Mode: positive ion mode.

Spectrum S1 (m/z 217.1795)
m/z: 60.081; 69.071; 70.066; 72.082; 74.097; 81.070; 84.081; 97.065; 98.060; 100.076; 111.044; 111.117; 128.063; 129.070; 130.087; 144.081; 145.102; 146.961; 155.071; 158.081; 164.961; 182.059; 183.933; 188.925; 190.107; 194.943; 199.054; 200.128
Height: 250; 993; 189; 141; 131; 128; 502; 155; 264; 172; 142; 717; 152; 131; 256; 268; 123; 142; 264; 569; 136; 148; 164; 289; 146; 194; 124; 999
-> By mass alone: 111.117 C8H15+, 69.071 C5H9+. RT 206 s. CE 30.

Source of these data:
Source: Mus musculus
Instrument: Thermo Q Exactive Orbitrap
Study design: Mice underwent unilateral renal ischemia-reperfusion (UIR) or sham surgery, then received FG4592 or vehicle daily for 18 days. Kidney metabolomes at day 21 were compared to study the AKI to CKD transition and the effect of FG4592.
Treatment: sham surgery
Method: positive mode
Time: day 21 after surgery
Strain: C57BL/6
Material: kidney
Study: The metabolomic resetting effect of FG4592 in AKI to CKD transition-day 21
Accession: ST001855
